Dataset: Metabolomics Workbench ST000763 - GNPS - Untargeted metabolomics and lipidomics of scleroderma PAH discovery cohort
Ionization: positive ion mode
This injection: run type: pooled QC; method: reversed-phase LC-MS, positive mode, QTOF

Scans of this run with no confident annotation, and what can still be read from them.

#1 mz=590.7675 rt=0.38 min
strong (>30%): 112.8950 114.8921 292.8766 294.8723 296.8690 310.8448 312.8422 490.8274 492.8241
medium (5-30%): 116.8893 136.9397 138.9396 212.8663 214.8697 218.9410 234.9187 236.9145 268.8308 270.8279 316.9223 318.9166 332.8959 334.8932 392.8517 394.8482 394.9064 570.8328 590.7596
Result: Likely inorganic or metal-containing ion.

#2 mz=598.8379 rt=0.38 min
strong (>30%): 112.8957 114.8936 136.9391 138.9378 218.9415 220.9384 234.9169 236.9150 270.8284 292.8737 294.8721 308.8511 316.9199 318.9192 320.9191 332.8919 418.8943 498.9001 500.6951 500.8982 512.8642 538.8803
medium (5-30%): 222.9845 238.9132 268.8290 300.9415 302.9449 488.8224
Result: Likely inorganic or metal-containing ion.

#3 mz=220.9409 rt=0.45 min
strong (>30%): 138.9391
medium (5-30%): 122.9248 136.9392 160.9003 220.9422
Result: Likely inorganic or metal-containing ion.

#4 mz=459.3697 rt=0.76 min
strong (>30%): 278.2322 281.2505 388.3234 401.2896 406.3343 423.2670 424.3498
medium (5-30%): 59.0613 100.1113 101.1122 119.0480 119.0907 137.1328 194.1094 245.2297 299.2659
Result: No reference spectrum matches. Formula: undetermined. Fragments with one fitting formula: 137.1328 C10H17+, 100.1113 C6H14N+, 59.0613 C2H7N2+.

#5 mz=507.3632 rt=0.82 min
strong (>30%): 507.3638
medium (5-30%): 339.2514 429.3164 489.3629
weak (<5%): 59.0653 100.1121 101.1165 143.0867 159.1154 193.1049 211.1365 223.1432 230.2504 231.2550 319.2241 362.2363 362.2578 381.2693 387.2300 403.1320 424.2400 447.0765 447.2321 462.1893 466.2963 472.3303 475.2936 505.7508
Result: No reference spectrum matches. Formula: undetermined. Losses from the precursor: C6H6 to 429.3164. Fragments with one fitting formula: 143.0867 C11H11+, 100.1121 C6H14N+.

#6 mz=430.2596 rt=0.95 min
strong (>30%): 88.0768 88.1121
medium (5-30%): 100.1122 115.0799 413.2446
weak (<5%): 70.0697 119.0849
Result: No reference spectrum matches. Candidate ion formulas, none certain: C25H36NO5+, score 0.16. Fragments with one fitting formula: 100.1122 C6H14N+, 88.1121 C5H14N+, 88.0768 C4H10NO+.

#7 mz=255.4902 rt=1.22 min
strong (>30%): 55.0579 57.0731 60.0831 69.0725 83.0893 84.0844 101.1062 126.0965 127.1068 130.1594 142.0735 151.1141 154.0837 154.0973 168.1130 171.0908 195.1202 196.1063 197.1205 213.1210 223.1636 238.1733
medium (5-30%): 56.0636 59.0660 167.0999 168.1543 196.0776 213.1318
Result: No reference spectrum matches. Formula: undetermined.

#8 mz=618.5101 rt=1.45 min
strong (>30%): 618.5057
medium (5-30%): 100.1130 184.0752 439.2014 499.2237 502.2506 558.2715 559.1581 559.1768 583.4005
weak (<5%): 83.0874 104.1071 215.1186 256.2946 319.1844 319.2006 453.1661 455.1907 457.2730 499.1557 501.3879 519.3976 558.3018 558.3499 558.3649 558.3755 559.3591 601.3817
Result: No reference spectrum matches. Formula: undetermined. Fragments with one fitting formula: 104.1071 C5H14NO+, 100.1130 C6H14N+. Commonly read as 104.1071 (choline), though other structures fit.

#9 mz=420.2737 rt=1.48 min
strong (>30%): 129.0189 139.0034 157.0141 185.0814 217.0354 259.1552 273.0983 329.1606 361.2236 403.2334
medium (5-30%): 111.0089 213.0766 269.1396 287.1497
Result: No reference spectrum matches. Candidate ion formulas, none certain: C24H38NO5+, score 0.69. Under C24H38NO5+: peaks explained: 269.1396 C14H21O5+, 259.1552 C13H23O5+, 213.0766 C10H13O5+, 185.0814 C9H13O4+, 157.0141 C6H5O5+, 129.0189 C5H5O4+.

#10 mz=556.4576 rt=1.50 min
strong (>30%): 498.3454 521.4216 [C32H57O5+] 539.4323 [C32H59O6+]
medium (5-30%): 379.2861 391.3586 [C26H47O2+] 405.3758 415.2877 467.3855 485.3995 [C32H53O3+] 497.3437 503.4104 [C32H55O4+] 526.3076
weak (<5%): 184.0750 [C12H10NO+] 223.1671 343.2657 371.2285
Result: Ion formula probably C32H62NO6+.
Possible structures for C32H58O6 [M+NH4]+ (probability): 13,20-dioxodotriacontanedioic acid, O=C(O)CCCCCCCCCCCC(=O)CCCCCCC(=O)CCCCCCCCCCCC(=O)O (34%) | something else (66%)

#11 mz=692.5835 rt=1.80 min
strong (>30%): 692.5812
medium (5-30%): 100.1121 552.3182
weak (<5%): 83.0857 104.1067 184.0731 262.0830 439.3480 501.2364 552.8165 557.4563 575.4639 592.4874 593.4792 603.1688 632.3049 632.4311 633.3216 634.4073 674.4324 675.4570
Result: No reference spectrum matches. Formula: undetermined. Fragments with one fitting formula: 104.1067 C5H14NO+, 100.1121 C6H14N+, 83.0857 C6H11+.

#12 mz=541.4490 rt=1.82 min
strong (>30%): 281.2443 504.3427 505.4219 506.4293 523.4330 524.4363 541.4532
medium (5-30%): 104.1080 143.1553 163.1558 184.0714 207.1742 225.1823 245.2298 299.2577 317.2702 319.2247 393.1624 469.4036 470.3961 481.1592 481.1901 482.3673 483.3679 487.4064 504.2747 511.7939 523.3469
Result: Ion formula probably C32H61O6+. This scan alone may not settle the call.

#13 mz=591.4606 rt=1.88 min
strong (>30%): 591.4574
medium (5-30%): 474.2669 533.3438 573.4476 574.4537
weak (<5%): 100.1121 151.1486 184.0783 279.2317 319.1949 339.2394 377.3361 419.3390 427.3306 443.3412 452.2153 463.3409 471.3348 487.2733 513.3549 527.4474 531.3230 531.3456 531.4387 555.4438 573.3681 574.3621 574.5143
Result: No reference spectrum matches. Formula: undetermined. Losses from the precursor: 2 H2O to 555.4438, CH2O2 + H2O to 527.4474. Fragments with one fitting formula: 151.1486 C11H19+, 100.1121 C6H14N+.

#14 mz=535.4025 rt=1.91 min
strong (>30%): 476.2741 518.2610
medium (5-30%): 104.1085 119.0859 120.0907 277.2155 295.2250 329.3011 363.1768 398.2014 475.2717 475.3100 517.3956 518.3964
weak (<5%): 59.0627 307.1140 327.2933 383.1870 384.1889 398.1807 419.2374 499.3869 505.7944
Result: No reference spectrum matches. Formula: undetermined. Losses from the precursor: H2O to 517.3956. Fragments with one fitting formula: 119.0859 C9H11+.

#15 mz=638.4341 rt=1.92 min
strong (>30%): 638.4353 [C32H65NO9P+ (precursor)]
medium (5-30%): 184.0733 [C5H15NO4P+]
weak (<5%): 100.1142 125.0004 185.0768 186.0764 575.4677 578.3127 580.3477 580.3848 593.4878
Result: A weak lead: PC O-24:1;O2, C32H64NO9P, [M+H]+.

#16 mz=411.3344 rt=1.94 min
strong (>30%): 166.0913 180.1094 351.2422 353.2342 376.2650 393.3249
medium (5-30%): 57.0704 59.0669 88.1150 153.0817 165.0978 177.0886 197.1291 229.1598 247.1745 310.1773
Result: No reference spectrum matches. Formula: undetermined. Losses from the precursor: H2O to 393.3249. Fragments with one fitting formula: 57.0704 C4H9+.

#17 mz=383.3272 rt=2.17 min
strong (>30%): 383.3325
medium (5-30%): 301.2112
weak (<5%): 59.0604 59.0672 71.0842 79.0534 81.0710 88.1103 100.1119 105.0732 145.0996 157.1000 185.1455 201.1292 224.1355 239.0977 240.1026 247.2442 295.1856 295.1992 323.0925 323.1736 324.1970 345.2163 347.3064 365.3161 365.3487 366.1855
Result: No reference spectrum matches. Formula: undetermined. Fragments with one fitting formula: 100.1119 C6H14N+, 59.0604 C2H7N2+.

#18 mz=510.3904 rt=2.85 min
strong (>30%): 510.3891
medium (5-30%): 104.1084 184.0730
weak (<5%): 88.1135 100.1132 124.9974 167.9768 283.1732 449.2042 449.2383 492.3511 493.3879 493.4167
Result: A weak lead: LPC O-18:0, C26H56NO6P, [M+H]+.

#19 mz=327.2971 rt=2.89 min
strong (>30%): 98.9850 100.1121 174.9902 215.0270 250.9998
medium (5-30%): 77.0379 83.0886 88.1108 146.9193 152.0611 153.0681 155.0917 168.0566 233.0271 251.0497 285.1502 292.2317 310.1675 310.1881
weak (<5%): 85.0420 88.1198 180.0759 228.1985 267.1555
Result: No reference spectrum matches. Formula: undetermined. Fragments with one fitting formula: 100.1121 C6H14N+, 77.0379 C6H5+.
